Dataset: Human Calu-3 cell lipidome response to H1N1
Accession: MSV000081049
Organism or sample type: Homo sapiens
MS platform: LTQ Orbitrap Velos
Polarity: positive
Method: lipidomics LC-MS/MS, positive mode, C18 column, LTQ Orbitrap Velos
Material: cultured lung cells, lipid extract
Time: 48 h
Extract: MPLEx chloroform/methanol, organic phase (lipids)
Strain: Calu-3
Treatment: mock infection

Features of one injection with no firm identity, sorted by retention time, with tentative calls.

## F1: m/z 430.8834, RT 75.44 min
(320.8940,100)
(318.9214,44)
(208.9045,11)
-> Reads as inorganic or metal-containing ion. A better scan would help confirm this.

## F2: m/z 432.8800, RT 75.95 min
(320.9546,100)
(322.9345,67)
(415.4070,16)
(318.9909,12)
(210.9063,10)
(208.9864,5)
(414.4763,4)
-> Reads as inorganic or metal-containing ion.

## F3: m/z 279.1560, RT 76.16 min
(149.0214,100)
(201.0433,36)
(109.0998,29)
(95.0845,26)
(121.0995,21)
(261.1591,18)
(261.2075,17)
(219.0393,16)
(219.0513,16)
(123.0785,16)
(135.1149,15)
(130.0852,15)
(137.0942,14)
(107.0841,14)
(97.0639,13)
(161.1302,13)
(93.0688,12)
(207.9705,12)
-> Unassigned.

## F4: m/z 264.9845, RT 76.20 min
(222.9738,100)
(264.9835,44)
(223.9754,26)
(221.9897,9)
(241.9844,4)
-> Reads as inorganic or metal-containing ion.

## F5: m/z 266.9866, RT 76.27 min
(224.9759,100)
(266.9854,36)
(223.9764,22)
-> Reads as inorganic or metal-containing ion.

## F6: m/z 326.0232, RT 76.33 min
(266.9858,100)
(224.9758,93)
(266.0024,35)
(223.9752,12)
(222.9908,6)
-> Reads as inorganic or metal-containing ion.

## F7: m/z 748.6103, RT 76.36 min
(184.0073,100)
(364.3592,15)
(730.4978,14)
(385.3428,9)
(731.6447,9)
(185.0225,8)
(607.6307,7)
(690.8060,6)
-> Ion formula probably C45H82NO7+. A better scan would help confirm this. Much of the strong signal is not assigned to this ion.

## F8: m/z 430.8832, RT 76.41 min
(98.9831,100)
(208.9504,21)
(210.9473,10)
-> Reads as inorganic or metal-containing ion.
